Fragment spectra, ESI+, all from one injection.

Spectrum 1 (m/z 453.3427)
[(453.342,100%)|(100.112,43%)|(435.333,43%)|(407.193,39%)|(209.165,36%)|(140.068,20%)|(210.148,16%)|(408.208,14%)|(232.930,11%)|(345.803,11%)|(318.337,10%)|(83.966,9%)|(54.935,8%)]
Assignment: The ion is C24H45N4O4+. Class: Lactams. This scan alone may not settle the call. RT = 2.1 min.
Peak formulas, by exact mass: 100.112 C6H14N+; 140.068 C5H8N4O+•; 209.165 C12H21N2O+; 210.148 C12H20NO2+; 435.333 C24H43N4O3+ loss of H2O; 453.342 C24H45N4O4+ (precursor)

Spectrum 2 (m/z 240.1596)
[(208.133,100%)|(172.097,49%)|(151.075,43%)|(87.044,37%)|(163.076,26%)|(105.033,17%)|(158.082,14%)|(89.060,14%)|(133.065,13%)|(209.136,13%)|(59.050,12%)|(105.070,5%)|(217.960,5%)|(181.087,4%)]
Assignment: Tentative composition C13H22NO3+. RT = 1.6 min.
Peak formulas, by exact mass: 59.050 C3H7O+; 87.044 C4H7O2+; 105.033 C7H5O+; 105.070 C8H9+; 151.075 C9H11O2+ loss of C4H11NO; 158.082 C7H12NO3+ loss of C6H10; 163.076 C10H11O2+ loss of C3H11NO; 172.097 C8H14NO3+ loss of C5H8; 208.133 C12H18NO2+ loss of CH4O

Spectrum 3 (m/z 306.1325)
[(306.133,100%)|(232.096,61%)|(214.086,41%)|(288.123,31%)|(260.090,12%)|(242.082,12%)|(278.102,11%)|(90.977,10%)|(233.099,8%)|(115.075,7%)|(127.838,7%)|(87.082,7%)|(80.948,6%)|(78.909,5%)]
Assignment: Likely formula C16H19NO5 ([M+H]+, ion C16H20NO5+). RT = 1.9 min.
Peak formulas, by exact mass: 115.075 C6H11O2+; 214.086 C13H12NO2+ loss of C3H8O3; 232.096 C13H14NO3+ loss of C3H6O2; 242.082 C14H12NO3+ loss of C2H8O2; 278.102 C14H16NO5+ loss of C2H4; 288.123 C16H18NO4+ loss of H2O; 306.133 C16H20NO5+ (precursor)

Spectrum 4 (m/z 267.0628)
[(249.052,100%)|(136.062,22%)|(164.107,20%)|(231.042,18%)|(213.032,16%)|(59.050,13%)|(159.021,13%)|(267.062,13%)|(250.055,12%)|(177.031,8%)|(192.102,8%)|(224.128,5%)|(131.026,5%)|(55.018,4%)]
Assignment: Tentative composition C9H16O7P+. RT = 0.3 min.
Peak formulas, by exact mass: 55.018 C3H3O+; 59.050 C3H7O+; 159.021 C6H8O3P+; 177.031 C6H10O4P+ loss of C3H6O3; 213.032 C9H10O4P+ loss of 3 H2O; 231.042 C9H12O5P+ loss of 2 H2O; 249.052 C9H14O6P+ loss of H2O; 267.062 C9H16O7P+ (precursor)
Ranked candidates for C9H15O7P [M+H]+: 0.33 3-[bis(2-carboxyethyl)phosphoryl]propanoic acid, O=C(O)CCP(=O)(CCC(=O)O)CCC(=O)O; 0.67 none of these

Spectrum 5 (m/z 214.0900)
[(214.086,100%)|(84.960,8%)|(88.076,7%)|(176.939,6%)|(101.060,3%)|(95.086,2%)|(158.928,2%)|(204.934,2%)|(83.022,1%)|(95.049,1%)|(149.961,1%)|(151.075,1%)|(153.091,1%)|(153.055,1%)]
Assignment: Fragments with one fitting formula: 95.086 C7H11+, 95.049 C6H7O+, 88.076 C4H10NO+. RT = 0.5 min

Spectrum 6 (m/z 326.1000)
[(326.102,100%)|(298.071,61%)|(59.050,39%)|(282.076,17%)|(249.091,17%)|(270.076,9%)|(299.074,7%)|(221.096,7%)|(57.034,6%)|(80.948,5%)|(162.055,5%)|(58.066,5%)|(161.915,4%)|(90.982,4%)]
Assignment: Tentative composition C18H16NO5+. RT = 2.1 min.
Peak formulas, by exact mass: 57.034 C3H5O+; 58.066 C3H8N+; 59.050 C3H7O+; 162.055 C9H8NO2+; 221.096 C16H13O+; 249.091 C17H13O2+ loss of CH3NO3; 270.076 C15H12NO4+ loss of C3H4O; 282.076 C16H12NO4+ loss of C2H4O; 298.071 C16H12NO5+ loss of C2H4; 326.102 C18H16NO5+ (precursor)

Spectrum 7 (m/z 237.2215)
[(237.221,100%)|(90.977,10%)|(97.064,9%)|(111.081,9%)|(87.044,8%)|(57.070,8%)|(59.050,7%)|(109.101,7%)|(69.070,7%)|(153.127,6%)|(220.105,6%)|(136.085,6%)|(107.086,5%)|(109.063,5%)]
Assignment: Tentative composition C16H29O+. RT = 5.0 min.
Peak formulas, by exact mass: 57.070 C4H9+; 59.050 C3H7O+; 69.070 C5H9+; 97.064 C6H9O+; 107.086 C8H11+; 109.101 C8H13+; 111.081 C7H11O+; 153.127 C10H17O+ loss of C6H12; 237.221 C16H29O+ (precursor)
Ranked candidates for C16H28O [M+H]+: 0.38 Ambroxide, CC1(C)CCCC2(C)C1CCC1(C)OCCC12; 0.04 5,8a-dipropyl-decahydronaphthalen-1-one, CCCC1CCCC2(CCC)C(=O)CCCC12; 0.04 2,4-dibutyl-6,6-dimethylbicyclo[3.1.0]hexan-3-one, CCCCC1C(=O)C(CCCC)C2C1C2(C)C; 0.54 none of these

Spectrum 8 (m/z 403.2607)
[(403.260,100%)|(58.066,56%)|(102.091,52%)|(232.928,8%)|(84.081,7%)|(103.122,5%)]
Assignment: Fragments with one fitting formula: 103.122 C5H15N2+, 84.081 C5H10N+, 58.066 C3H8N+. Candidate ion formulas, none certain: C23H35N2O4+ (score 0.12, explains 87%). RT = 2.0 min

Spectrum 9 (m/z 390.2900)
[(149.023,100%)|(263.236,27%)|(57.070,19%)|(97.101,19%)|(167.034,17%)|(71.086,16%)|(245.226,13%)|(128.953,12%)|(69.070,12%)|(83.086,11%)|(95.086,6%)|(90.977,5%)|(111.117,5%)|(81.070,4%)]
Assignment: Fragments with one fitting formula: 97.101 C7H13+, 95.086 C7H11+, 83.086 C6H11+, 71.086 C5H11+, 69.070 C5H9+, 57.070 C4H9+. RT = 4.3 min

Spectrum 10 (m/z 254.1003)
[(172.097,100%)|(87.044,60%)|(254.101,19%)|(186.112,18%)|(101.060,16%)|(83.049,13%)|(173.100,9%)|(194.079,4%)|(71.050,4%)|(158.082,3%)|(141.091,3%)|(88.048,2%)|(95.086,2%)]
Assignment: Tentatively 2-[acetyl(2-acetyloxyethyl)amino]ethyl acetate, CC(=O)OCCN(CCOC(C)=O)C(C)=O (C10H17NO5, [M+Na]+). RT = 1.9 min.
Peak formulas, by exact mass: 83.049 C5H7O+; 87.044 C4H7O2+; 101.060 C5H9O2+; 172.097 C8H14NO3+ loss of C2H3NaO2; 186.112 C9H16NO3+ loss of CHNaO2; 254.101 C10H17NNaO5+ (precursor)
Ranked candidates for C10H17NO5 [M+Na]+: 0.63 2-[acetyl(2-acetyloxyethyl)amino]ethyl acetate, CC(=O)OCCN(CCOC(C)=O)C(C)=O; 0.37 none of these

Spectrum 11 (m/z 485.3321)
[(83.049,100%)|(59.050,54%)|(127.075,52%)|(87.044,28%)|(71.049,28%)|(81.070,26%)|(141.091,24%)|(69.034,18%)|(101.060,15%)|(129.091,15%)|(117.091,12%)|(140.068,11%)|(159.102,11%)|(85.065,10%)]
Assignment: Fragments with one fitting formula: 159.102 C8H15O3+, 87.044 C4H7O2+, 81.070 C6H9+, 71.049 C4H7O+, 69.034 C4H5O+, 59.050 C3H7O+. Candidate ion formulas, none certain: C23H49O10+ (score 0.40, explains 96%). RT = 2.6 min

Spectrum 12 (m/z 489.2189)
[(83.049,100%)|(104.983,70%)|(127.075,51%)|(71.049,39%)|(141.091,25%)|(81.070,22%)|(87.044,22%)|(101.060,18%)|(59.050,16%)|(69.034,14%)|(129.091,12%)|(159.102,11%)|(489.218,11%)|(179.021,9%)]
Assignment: Fragments with one fitting formula: 129.091 C7H13O2+, 87.044 C4H7O2+, 81.070 C6H9+, 71.049 C4H7O+, 69.034 C4H5O+, 59.050 C3H7O+. Candidate ion formulas, none certain: C20H33N4O10+ (score 0.31, explains 97%). RT = 2.5 min

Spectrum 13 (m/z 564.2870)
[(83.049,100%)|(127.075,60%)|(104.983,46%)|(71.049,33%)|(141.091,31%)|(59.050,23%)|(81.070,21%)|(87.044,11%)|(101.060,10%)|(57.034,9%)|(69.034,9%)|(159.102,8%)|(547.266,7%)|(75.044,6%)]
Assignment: Fragments with one fitting formula: 87.044 C4H7O2+, 81.070 C6H9+, 75.044 C3H7O2+, 69.034 C4H5O+, 59.050 C3H7O+, 57.034 C3H5O+. Candidate ion formulas, none certain: C22H46NO15+ (score 0.25, explains 85%). RT = 2.7 min

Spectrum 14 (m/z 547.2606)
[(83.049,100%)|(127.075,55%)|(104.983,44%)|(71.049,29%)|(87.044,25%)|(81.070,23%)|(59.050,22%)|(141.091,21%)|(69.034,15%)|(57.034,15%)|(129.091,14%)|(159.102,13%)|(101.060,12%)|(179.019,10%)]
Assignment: Fragments with one fitting formula: 159.102 C8H15O3+, 141.091 C8H13O2+, 87.044 C4H7O2+, 81.070 C6H9+, 71.049 C4H7O+, 69.034 C4H5O+, 59.050 C3H7O+, 57.034 C3H5O+. Candidate ion formulas, none certain: C22H43O15+ (score 0.21, explains 97%). RT = 2.7 min

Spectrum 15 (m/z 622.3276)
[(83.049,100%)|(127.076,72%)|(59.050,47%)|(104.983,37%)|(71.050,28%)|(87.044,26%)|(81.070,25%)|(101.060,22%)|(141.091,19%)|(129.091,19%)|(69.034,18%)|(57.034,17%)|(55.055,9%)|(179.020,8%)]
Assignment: Fragments with one fitting formula: 129.091 C7H13O2+, 87.044 C4H7O2+, 81.070 C6H9+, 71.050 C4H7O+, 69.034 C4H5O+, 59.050 C3H7O+, 57.034 C3H5O+, 55.055 C4H7+. Candidate ion formulas, none certain: C25H52NO16+ (score 0.23, explains 93%). RT = 2.9 min

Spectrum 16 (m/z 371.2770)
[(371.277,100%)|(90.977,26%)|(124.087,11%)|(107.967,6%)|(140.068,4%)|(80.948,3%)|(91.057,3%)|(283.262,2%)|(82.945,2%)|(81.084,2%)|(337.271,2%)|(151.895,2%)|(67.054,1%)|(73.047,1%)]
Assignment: Tentative composition C21H39O5+. This scan alone may not settle the call. RT = 4.4 min

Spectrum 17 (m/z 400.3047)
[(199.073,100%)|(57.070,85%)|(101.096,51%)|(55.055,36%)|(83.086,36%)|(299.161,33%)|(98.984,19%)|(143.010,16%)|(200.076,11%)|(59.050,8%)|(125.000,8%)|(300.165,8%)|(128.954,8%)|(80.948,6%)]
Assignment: Likely formula C22H38O5 ([M+NH4]+, ion C22H42NO5+). RT = 4.2 min.
Peak formulas, by exact mass: 55.055 C4H7+; 57.070 C4H9+; 59.050 C3H7O+; 83.086 C6H11+; 101.096 C6H13O+
Ranked candidates for C22H38O5 [M+NH4]+: 0.44 Triton X-45(n=4), CC(C)(C)CC(C)(C)c1ccc(OCCOCCOCCOCCO)cc1; 0.56 none of these

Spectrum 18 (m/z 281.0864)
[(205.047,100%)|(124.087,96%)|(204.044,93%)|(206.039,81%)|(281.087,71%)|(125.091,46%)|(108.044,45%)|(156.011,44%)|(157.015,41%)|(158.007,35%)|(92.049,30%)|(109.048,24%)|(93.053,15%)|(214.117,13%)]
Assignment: Fragments with one fitting formula: 92.049 C6H6N+. RT = 1.8 min

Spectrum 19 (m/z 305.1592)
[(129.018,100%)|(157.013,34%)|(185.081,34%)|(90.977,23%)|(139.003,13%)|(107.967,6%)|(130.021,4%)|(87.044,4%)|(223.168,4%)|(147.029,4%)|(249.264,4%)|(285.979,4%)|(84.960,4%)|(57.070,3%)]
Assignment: [M+H]+ of C14H24O7; a weak lead is 5-butoxy-3-butoxycarbonyl-3-hydroxy-5-oxopentanoic acid, CCCCOC(=O)CC(O)(CC(=O)O)C(=O)OCCCC or something close to it. RT = 3.2 min.
Peak formulas, by exact mass: 87.044 C4H7O2+; 129.018 C5H5O4+; 147.029 C5H7O5+; 157.013 C6H5O5+; 185.081 C9H13O4+
Ranked candidates for C14H24O7 [M+H]+: 0.36 5-butoxy-3-butoxycarbonyl-3-hydroxy-5-oxopentanoic acid, CCCCOC(=O)CC(O)(CC(=O)O)C(=O)OCCCC; 0.22 1,3-Dibutyl citrate, CCCCOC(=O)CC(O)(CC(=O)OCCCC)C(=O)O; 0.03 CCCCOC(=O)CC(O)(CC(=O)OCC)C(=O)OCC; 0.39 none of these

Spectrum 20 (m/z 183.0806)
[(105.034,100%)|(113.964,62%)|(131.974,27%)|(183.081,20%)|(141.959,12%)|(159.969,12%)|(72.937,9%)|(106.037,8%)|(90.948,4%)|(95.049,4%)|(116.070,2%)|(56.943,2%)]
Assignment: Best structure, with high confidence: Benzophenone, O=C(c1ccccc1)c1ccccc1 (C13H10O, [M+H]+). RT = 4.0 min

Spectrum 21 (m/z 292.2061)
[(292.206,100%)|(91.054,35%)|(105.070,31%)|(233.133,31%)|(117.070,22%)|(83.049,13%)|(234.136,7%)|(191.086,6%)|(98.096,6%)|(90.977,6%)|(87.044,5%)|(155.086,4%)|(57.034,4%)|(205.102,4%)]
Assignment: Likely formula C21H25N ([M+H]+, ion C21H26N+). RT = 3.0 min.
Peak formulas, by exact mass: 91.054 C7H7+; 98.096 C6H12N+; 105.070 C8H9+; 117.070 C9H9+; 155.086 C12H11+; 191.086 C15H11+; 205.102 C16H13+ loss of C5H13N; 233.133 C18H17+ loss of C3H9N; 292.206 C21H26N+ (precursor)
Ranked candidates: 0.33 CC(C)NCCC=C1c2ccccc2CCc2ccccc21 as [M+H]+; 0.25 CCN(C)CCC=C1c2ccccc2CCc2ccccc21 as [M+H]+; 0.04 C[N+](C)(C)CCC=C1c2ccccc2CCc2ccccc21 as [M]+; 0.38 none of these

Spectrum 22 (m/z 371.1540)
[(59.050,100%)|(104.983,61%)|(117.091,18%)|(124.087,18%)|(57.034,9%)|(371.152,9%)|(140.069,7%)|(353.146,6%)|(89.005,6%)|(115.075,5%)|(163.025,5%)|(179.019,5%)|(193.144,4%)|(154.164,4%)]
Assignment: Fragments with one fitting formula: 59.050 C3H7O+, 57.034 C3H5O+. Candidate ion formulas, none certain: C15H23N4O7+ (score 0.10, explains 88%). RT = 2.6 min

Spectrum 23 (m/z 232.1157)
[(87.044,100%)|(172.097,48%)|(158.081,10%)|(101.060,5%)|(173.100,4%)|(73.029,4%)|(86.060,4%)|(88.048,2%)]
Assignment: Fragments with one fitting formula: 158.081 C7H12NO3+. RT = 3.8 min

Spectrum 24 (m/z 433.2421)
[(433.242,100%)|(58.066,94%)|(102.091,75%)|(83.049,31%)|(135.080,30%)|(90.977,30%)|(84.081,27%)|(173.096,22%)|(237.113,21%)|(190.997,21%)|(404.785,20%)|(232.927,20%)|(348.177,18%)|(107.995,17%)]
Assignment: Fragments with one fitting formula: 84.081 C5H10N+, 58.066 C3H8N+. RT = 2.7 min

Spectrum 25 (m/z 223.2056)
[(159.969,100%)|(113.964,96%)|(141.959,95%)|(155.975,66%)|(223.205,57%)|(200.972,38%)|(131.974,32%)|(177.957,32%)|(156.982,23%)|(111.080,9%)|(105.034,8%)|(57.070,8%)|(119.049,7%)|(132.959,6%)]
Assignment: Likely formula C15H26O ([M+H]+, ion C15H27O+). Much of the strong signal is not assigned to this ion. RT = 4.8 min

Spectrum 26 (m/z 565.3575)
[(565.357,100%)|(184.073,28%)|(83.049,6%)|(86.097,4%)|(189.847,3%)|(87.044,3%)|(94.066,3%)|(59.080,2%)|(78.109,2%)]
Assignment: Fragments with one fitting formula: 87.044 C4H7O2+, 86.097 C5H12N+, 83.049 C5H7O+. RT = 2.8 min

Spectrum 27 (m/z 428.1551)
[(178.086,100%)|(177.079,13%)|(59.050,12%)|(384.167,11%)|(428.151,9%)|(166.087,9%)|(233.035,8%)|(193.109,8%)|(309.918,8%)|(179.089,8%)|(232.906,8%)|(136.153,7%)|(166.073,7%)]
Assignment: Tentative composition C19H26NO10+. RT = 1.5 min.
Peak formulas, by exact mass: 59.050 C3H7O+; 177.079 C10H11NO2+•; 178.086 C10H12NO2+; 384.167 C18H26NO8+ loss of CO2; 428.151 C19H26NO10+ (precursor)

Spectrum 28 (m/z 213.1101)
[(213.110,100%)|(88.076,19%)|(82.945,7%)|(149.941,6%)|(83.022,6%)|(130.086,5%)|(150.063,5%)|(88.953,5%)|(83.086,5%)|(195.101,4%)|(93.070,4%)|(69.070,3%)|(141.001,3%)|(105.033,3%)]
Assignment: Fragments with one fitting formula: 88.076 C4H10NO+, 83.086 C6H11+, 69.070 C5H9+. RT = 3.1 min

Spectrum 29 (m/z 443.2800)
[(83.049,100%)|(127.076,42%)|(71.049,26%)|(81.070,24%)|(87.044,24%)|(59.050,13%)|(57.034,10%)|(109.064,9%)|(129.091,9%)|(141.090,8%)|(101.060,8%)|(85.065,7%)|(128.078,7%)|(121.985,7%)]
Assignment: Candidate ion formulas, none certain: C27H39O5+ (score 0.67, explains 85%). If C27H39O5+: fragments: 141.090 C8H13O2+, 129.091 C7H13O2+, 127.076 C7H11O2+, 109.064 C7H9O+, 101.060 C5H9O2+, 87.044 C4H7O2+, 85.065 C5H9O+, 83.049 C5H7O+, 81.070 C6H9+, 71.049 C4H7O+, 59.050 C3H7O+, 57.034 C3H5O+. RT = 2.1 min

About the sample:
Sample origin: Homo sapiens
Instrument: Q Exactive
Extract: ethanol-water (9:1)
Run type: standard
Method: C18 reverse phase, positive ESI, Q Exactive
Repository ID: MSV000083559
